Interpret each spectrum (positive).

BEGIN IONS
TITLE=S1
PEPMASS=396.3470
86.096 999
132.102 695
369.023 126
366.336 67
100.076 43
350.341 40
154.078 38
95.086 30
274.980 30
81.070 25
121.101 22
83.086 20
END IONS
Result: Likely formula C24H45NO3 ([M+H]+, ion C24H46NO3+). Likely class: Carboxylic acids and derivatives. Retention 407 s.
Peaks:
86.096: C5H12N+
100.076: C5H10NO+
132.102: C6H14NO2+
350.341: C23H44NO+
366.336: C23H44NO2+

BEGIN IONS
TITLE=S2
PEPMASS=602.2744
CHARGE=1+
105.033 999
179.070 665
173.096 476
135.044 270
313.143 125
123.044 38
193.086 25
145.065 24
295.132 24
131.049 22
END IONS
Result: Tentative composition C35H40NO8+. Retention 341 s.
Peaks:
105.033: C7H5O+
135.044: C8H7O2+
173.096: C12H13O+
179.070: C10H11O3+
313.143: C19H21O4+

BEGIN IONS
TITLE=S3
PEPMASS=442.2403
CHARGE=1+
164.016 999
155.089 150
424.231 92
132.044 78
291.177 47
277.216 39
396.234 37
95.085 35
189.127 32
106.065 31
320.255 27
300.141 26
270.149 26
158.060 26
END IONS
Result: Tentative composition C26H36NO3S+. Retention 339 s.
Peaks:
132.044: C8H6NO+
155.089: C9H15S+
164.016: C8H6NOS+
291.177: C18H27OS+
424.231: C26H34NO2S+

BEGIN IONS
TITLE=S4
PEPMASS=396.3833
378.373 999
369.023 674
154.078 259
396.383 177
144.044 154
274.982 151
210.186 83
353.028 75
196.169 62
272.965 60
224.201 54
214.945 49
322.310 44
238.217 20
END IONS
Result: Ion formula C25H50NO2+; adduct and structure open. Retention 446 s.

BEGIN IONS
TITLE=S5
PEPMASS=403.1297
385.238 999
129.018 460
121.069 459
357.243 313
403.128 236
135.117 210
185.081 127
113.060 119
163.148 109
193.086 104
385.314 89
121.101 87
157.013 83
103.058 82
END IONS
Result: Small ions: 163.148 C12H19+, 135.117 C10H15+, 121.101 C9H13+, 113.060 C6H9O2+. Retention 364 s.

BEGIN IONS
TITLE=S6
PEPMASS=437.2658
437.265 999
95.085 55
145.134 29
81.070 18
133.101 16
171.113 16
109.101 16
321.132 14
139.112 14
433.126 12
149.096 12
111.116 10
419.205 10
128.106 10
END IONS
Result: A weak lead: PA O-18:1, C21H41O7P, [M+H]+. Retention 402 s.
Peaks:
81.070: C6H9+
95.085: C7H11+
109.101: C8H13+
111.116: C8H15+
133.101: C10H13+
139.112: C9H15O+
149.096: C10H13O+
437.265: C21H42O7P+ precursor

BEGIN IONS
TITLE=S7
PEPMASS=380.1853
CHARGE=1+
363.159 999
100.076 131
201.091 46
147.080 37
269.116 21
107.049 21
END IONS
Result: Tentative composition C23H26NO4+. Retention 356 s.
Peaks:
100.076: C5H10NO+
201.091: C13H13O2+
363.159: C23H23O4+

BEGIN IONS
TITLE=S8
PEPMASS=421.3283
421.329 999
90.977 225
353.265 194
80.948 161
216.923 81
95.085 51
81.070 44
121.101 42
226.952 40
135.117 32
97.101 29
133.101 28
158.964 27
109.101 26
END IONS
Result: Tentative composition C26H45O4+. This scan alone may not settle the call. Retention 379 s.

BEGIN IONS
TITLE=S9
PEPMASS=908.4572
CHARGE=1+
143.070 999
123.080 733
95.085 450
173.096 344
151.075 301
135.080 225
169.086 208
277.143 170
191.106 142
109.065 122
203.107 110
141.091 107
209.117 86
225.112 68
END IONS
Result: Small ions: 143.070 C7H11O3+, 141.091 C8H13O2+, 135.080 C9H11O+, 123.080 C8H11O+, 109.065 C7H9O+, 95.085 C7H11+. Retention 403 s.

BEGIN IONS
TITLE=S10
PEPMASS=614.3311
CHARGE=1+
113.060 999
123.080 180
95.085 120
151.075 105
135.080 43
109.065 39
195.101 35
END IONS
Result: Tentative composition C34H48NO9+. This ion alone may not settle the call. Retention 344 s.
Peaks:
95.085: C7H11+
113.060: C6H9O2+
123.080: C8H11O+
135.080: C9H11O+
151.075: C9H11O2+

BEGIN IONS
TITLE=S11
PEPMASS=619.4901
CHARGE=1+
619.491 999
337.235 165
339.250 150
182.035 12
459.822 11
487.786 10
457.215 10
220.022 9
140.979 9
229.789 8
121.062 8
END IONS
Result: Tentative composition C36H68NaO6+. Retention 449 s.
Peaks:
121.062: C6H10NaO+
140.979: C3H2NaO5+
337.235: C18H34NaO4+
339.250: C18H36NaO4+
619.491: C36H68NaO6+ precursor

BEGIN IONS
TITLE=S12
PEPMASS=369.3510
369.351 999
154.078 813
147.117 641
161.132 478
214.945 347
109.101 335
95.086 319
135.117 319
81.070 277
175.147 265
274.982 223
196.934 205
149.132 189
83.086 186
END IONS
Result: Ion formula C27H45+; adduct and structure open. Likely class: Steroids and steroid derivatives. Retention 508 s.
Peaks:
81.070: C6H9+
83.086: C6H11+
95.086: C7H11+
109.101: C8H13+
135.117: C10H15+
147.117: C11H15+
149.132: C11H17+
161.132: C12H17+
175.147: C13H19+
369.351: C27H45+ precursor

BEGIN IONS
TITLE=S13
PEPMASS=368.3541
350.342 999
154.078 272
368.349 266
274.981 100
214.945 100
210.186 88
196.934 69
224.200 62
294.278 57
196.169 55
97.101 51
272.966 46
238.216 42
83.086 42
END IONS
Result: Likely formula C23H45NO2 ([M+H]+, ion C23H46NO2+). Retention 420 s.
Peaks:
83.086: C6H11+
97.101: C7H13+
196.169: C12H22NO+
210.186: C13H24NO+
224.200: C14H26NO+
238.216: C15H28NO+
294.278: C19H36NO+
350.342: C23H44NO+
368.349: C23H46NO2+ precursor

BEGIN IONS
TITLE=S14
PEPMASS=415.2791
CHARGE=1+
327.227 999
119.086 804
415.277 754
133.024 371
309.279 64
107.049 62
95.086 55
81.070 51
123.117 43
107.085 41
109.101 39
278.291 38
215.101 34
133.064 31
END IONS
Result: Small ions: 119.086 C9H11+, 107.049 C7H7O+, 95.086 C7H11+, 81.070 C6H9+. Retention 412 s.

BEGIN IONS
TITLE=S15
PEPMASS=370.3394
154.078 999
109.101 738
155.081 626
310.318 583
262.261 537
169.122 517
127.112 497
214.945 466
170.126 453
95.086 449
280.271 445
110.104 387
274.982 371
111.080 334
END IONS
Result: Tentative composition C23H45O3+. What was isolated is the M+1 isotope of that ion. Retention 423 s.

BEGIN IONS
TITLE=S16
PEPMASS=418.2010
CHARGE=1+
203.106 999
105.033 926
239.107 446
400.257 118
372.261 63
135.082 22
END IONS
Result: Tentative composition C26H28NO4+. Retention 376 s.
Peaks:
105.033: C7H5O+
203.106: C13H15O2+
239.107: C16H15O2+

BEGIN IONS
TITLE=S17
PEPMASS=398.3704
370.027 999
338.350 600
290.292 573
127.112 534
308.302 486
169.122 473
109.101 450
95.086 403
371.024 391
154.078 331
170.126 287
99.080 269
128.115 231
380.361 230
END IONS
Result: Ion formula C25H49O3+; adduct and structure open. What was isolated is the M+1 isotope of that ion. Retention 454 s.

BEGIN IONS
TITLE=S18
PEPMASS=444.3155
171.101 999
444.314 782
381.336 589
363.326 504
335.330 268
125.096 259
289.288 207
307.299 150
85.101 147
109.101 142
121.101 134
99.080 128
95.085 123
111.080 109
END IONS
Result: Formula candidates: C24H46NO4S+ (100% of fragment height). If right, neutral C24H45NO4S, [M+H]+. Under C24H46NO4S+: fragments: 381.336 C24H45O3+, 363.326 C24H43O2+, 335.330 C23H43O+, 307.299 C21H39O+, 289.288 C21H37+, 171.101 C9H15O3+, 125.096 C8H13O+, 121.101 C9H13+, 111.080 C7H11O+, 109.101 C8H13+, 99.080 C6H11O+, 95.085 C7H11+, 85.101 C6H13+. Retention 426 s.

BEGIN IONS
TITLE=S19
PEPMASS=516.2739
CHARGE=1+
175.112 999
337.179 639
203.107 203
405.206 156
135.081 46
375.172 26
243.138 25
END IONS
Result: Formula candidates: C32H38NO5+ (88% of fragment height); C24H42N3O7S+ (97% of fragment height). Under C32H38NO5+: peaks explained: 405.206 C26H29O4+, 337.179 C22H25O3+, 203.107 C13H15O2+, 175.112 C12H15O+, 135.081 C9H11O+. Retention 381 s.

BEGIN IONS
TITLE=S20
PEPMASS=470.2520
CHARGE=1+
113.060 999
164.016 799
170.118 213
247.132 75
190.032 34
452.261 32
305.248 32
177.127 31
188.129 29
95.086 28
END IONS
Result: Tentative composition C25H37NNaO6+. This ion alone may not settle the call. Retention 368 s.
Peaks:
113.060: C6H9O2+
164.016: C2H7NNaO6+
170.118: C9H16NO2+
247.132: C15H19O3+

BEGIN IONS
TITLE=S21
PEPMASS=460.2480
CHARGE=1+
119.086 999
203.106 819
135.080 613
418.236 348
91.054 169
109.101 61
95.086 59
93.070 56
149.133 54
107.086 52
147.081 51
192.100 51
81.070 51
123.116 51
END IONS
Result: Formula candidates: C29H34NO4+ (78% of fragment height). Under C29H34NO4+: fragments: 418.236 C27H32NO3+, 203.106 C13H15O2+, 149.133 C11H17+, 147.081 C10H11O+, 135.080 C9H11O+, 123.116 C9H15+, 119.086 C9H11+, 109.101 C8H13+, 107.086 C8H11+, 95.086 C7H11+, 93.070 C7H9+, 91.054 C7H7+, 81.070 C6H9+. Retention 391 s.

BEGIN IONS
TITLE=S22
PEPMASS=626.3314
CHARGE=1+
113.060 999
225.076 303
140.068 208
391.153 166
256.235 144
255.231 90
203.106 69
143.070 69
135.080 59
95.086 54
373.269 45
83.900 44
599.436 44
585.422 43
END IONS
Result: Small ions: 143.070 C7H11O3+, 135.080 C9H11O+, 113.060 C6H9O2+, 95.086 C7H11+. Retention 361 s.

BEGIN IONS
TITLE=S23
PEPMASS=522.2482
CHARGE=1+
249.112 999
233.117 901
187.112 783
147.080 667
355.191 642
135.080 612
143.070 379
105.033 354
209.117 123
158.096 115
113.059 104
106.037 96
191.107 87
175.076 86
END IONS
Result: Formula candidates: C30H36NO7+ (86% of fragment height). If right, neutral C30H35NO7, [M+H]+. Under C30H36NO7+: main product ions: 355.191 C22H27O4+, 249.112 C14H17O4+, 233.117 C14H17O3+, 209.117 C12H17O3+, 191.107 C12H15O2+, 187.112 C13H15O+, 158.096 C11H12N+, 147.080 C10H11O+, 143.070 C7H11O3+, 135.080 C9H11O+, 113.059 C6H9O2+, 105.033 C7H5O+. Retention 346 s.

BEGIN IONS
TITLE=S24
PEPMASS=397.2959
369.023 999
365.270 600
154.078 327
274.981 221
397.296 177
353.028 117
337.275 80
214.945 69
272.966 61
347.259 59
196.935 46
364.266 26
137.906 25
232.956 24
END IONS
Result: Tentative composition C23H42NO2S+. What was isolated is the M+1 isotope of that ion. Retention 478 s.

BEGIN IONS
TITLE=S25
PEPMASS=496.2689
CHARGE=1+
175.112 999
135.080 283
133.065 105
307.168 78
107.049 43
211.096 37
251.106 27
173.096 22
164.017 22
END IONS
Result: Likely formula C29H34O6 ([M+NH4]+, ion C29H38NO6+). Likely class: Benzene and substituted derivatives. Retention 390 s.
Peaks:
107.049: C7H7O+
133.065: C9H9O+
135.080: C9H11O+
175.112: C12H15O+
307.168: C21H23O2+

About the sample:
Species: Homo sapiens
Acquired on: Q Exactive
Preparation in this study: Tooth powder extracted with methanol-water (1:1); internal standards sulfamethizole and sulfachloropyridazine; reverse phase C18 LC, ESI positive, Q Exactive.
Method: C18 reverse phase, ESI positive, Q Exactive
Material: tooth powder
Clinical group: no disease reported
Extract: methanol-water (1:1)
Project: phase2 1000 teeth
MassIVE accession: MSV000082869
